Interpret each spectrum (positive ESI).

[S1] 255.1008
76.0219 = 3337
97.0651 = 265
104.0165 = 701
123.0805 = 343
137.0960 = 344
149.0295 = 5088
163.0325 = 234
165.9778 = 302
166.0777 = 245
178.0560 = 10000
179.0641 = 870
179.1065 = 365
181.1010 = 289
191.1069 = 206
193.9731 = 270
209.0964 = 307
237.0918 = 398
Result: Ion formula C16H15O3+; adduct and structure open. A better scan would help confirm this. Much of the strong signal is not assigned to this ion. RT = 145 s

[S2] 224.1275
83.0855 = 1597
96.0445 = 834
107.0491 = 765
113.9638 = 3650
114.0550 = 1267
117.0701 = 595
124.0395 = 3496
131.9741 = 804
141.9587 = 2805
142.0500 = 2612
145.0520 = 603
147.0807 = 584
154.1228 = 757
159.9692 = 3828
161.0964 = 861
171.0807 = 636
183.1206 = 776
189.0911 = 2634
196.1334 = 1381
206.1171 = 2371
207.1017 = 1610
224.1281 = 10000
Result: Losses from the precursor: NH3 to 207.1017, H2O to 206.1171, CO to 196.1334, H2O + NH3 to 189.0911. By mass alone: 142.0500 C6H8NO3+, 117.0701 C9H9+, 114.0550 C5H8NO2+, 83.0855 C6H11+. RT = 147 s

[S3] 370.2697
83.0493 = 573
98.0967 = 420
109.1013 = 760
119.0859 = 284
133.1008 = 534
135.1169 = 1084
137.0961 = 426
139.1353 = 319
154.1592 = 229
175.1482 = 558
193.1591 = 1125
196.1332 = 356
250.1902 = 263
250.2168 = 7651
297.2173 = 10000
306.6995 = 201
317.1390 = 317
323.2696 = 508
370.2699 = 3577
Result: Likely formula C19H35N3O4 ([M+H]+, ion C19H36N3O4+). RT = 149 s.
Peak assignments: 83.0493 C5H7O+; 98.0967 C6H12N+; 109.1013 C8H13+; 133.1008 C10H13+; 135.1169 C10H15+; 137.0961 C9H13O+; 175.1482 C13H19+ loss of C6H17N3O4; 193.1591 C13H21O+ loss of C6H15N3O3; 250.2168 C16H28NO+ loss of C3H8N2O3; 297.2173 C16H29N2O3+ loss of C3H7NO; 370.2699 C19H36N3O4+ precursor

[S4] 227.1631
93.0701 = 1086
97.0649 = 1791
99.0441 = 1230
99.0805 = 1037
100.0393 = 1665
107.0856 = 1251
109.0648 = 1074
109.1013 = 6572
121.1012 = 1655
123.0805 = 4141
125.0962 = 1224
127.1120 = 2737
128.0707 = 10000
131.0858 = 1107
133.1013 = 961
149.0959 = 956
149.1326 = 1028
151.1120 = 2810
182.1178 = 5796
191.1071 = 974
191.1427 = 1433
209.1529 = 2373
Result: Likely formula C13H22O3 ([M+H]+, ion C13H23O3+). A better scan would help confirm this. RT = 151 s.
Chance of each structure for C13H22O3 [M+H]+: 6,6-dimethyl-2,5,10-undecanetrione, CC(=O)CCCC(C)(C)C(=O)CCC(C)=O, p=17%; not listed, p=83%
Peak assignments: 93.0701 C7H9+ loss of C6H14O3; 97.0649 C6H9O+ loss of C7H14O2; 99.0441 C5H7O2+ loss of C8H16O; 99.0805 C6H11O+ loss of C7H12O2; 107.0856 C8H11+ loss of C5H12O3; 109.0648 C7H9O+ loss of C6H14O2; 109.1013 C8H13+ loss of C5H10O3; 121.1012 C9H13+ loss of C4H10O3; 125.0962 C8H13O+ loss of C5H10O2; 127.1120 C8H15O+ loss of C5H8O2; 131.0858 C10H11+ loss of C3H12O3; 133.1013 C10H13+ loss of C3H10O3; 149.0959 C10H13O+ loss of C3H10O2; 149.1326 C11H17+ loss of C2H6O3; 151.1120 C10H15O+ loss of C3H8O2; 191.1427 C13H19O+ loss of 2 H2O; 209.1529 C13H21O2+ loss of H2O

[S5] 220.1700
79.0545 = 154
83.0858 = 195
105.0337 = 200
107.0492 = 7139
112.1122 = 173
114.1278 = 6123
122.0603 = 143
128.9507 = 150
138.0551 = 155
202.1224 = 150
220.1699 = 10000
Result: [M+H]+ of C14H21NO; best candidate, uncertain: 2-[[cyclohexyl(methyl)amino]methyl]phenol, CN(Cc1ccccc1O)C1CCCCC1. Class: Benzene and substituted derivatives. RT = 152 s.
Chance of each structure for C14H21NO [M+H]+: 2-[[cyclohexyl(methyl)amino]methyl]phenol, CN(Cc1ccccc1O)C1CCCCC1, p=60%; not listed, p=40%
Peak assignments: 107.0492 C7H7O+ loss of C7H15N; 114.1278 C7H16N+ loss of C7H6O; 220.1699 C14H22NO+ precursor

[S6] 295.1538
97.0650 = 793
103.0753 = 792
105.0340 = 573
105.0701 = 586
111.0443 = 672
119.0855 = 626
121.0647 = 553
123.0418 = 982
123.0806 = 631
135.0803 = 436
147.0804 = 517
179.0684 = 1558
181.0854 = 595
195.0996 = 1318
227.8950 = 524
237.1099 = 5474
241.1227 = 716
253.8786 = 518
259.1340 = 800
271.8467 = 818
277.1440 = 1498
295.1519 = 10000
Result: Tentative composition C16H23O5+. RT = 152 s

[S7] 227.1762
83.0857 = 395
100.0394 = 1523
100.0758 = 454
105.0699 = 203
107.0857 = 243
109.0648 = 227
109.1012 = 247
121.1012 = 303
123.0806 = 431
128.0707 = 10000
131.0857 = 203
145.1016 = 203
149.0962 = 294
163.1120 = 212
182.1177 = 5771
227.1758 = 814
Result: Likely formula C12H22N2O2 ([M+H]+, ion C12H23N2O2+). RT = 154 s.
Peak assignments: 100.0394 C4H6NO2+ loss of C8H17N; 100.0758 C5H10NO+ loss of C7H13NO; 128.0707 C6H10NO2+ loss of C6H13N; 182.1177 C10H16NO2+ loss of C2H7N; 227.1758 C12H23N2O2+ precursor

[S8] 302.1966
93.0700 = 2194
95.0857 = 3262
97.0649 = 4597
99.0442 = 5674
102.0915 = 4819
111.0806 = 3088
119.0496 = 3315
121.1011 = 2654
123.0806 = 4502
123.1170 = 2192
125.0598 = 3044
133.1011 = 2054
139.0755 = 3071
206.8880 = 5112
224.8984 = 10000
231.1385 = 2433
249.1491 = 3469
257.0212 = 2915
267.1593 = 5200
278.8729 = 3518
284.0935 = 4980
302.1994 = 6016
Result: Losses from the precursor: H2O + NH3 to 267.1593. By mass alone: 123.1170 C9H15+, 121.1011 C9H13+, 95.0857 C7H11+, 93.0700 C7H9+. RT = 154 s

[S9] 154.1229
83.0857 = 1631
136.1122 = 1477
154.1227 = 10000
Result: Likely formula C9H15NO ([M+H]+, ion C9H16NO+). RT = 157 s.
Peak assignments: 83.0857 C6H11+ loss of C3H5NO; 136.1122 C9H14N+ loss of H2O; 154.1227 C9H16NO+ precursor

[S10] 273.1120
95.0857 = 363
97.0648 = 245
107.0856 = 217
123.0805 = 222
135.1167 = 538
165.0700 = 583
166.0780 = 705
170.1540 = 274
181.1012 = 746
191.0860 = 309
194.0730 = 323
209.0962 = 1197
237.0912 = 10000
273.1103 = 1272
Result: Tentative composition C14H18NaO4+. This ion alone may not settle the call. RT = 159 s

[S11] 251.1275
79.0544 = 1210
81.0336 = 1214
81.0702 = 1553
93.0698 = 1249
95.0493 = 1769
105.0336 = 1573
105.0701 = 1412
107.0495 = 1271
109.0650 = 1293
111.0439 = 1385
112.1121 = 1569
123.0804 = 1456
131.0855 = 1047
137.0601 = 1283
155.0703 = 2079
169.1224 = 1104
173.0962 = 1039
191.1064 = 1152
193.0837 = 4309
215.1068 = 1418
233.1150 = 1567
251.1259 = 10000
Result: Ion formula C14H19O4+; adduct and structure open. RT = 159 s.
Peak assignments: 79.0544 C6H7+ loss of C8H12O4; 81.0336 C5H5O+ loss of C9H14O3; 81.0702 C6H9+ loss of C8H10O4; 93.0698 C7H9+ loss of C7H10O4; 95.0493 C6H7O+ loss of C8H12O3; 105.0336 C7H5O+ loss of C7H14O3; 105.0701 C8H9+ loss of C6H10O4; 107.0495 C7H7O+ loss of C7H12O3; 109.0650 C7H9O+ loss of C7H10O3; 111.0439 C6H7O2+ loss of C8H12O2; 131.0855 C10H11+ loss of C4H8O4; 137.0601 C8H9O2+ loss of C6H10O2; 155.0703 C8H11O3+ loss of C6H8O; 169.1224 C10H17O2+ loss of C4H2O2; 173.0962 C12H13O+ loss of C2H6O3; 191.1064 C12H15O2+ loss of C2H4O2; 215.1068 C14H15O2+ loss of 2 H2O; 251.1259 C14H19O4+ precursor

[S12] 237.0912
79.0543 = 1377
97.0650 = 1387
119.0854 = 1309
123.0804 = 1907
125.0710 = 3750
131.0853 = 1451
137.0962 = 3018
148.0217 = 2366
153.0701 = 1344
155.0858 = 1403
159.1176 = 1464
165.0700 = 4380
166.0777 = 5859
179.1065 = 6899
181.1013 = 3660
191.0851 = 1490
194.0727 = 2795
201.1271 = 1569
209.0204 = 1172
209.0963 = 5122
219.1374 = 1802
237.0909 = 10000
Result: Ion formula C16H13O2+; adduct and structure open. RT = 160 s

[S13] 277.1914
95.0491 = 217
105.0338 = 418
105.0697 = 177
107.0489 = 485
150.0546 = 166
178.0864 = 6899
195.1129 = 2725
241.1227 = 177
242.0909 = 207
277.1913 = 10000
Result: Tentative composition C16H25N2O2+. RT = 160 s.
Peak assignments: 105.0338 C7H5O+ loss of C9H20N2O; 107.0489 C7H7O+ loss of C9H18N2O; 178.0864 C10H12NO2+ loss of C6H13N; 195.1129 C10H15N2O2+ loss of C6H10; 277.1913 C16H25N2O2+ precursor

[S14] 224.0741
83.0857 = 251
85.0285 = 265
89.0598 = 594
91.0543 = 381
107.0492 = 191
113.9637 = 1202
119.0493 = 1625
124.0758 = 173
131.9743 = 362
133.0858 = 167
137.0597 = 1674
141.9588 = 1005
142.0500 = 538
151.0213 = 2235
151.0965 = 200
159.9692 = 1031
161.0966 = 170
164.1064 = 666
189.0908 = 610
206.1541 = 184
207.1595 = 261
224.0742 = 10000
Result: Tentative formulas, best first: C11H14NO2S+ 0.75. If right, neutral C11H13NO2S, [M+H]+. Assuming C11H14NO2S+: peaks explained: 164.1064 C10H14NO+, 161.0966 C11H13O+, 151.0213 C8H7OS+, 137.0597 C8H9O2+, 124.0758 C7H10NO+, 119.0493 C8H7O+, 113.9637 C3NO2S+, 107.0492 C7H7O+, 91.0543 C7H7+, 85.0285 C4H5O2+, 83.0857 C6H11+. RT = 160 s

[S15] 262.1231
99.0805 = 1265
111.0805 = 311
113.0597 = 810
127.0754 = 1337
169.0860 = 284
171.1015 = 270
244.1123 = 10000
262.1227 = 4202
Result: Likely formula C18H15NO ([M+H]+, ion C18H16NO+). RT = 162 s.
Chance of each structure for C18H15NO [M+H]+: diphenyl(pyridin-2-yl)methanol, OC(c1ccccc1)(c1ccccc1)c1ccccn1, p=10%; 1-[2-(naphthalen-1-ylamino)phenyl]ethanone, CC(=O)c1ccccc1Nc1cccc2ccccc12, p=4%; not listed, p=86%
Peak assignments: 244.1123 C18H14N+ loss of H2O; 262.1227 C18H16NO+ precursor

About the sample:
Sample origin: Marinobacter
MS platform: Q Exactive
Preparation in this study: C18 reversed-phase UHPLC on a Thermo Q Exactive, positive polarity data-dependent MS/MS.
Sample: treatment: iron 3 mM
Study: Bacterial inhibitory zone exp 20190118
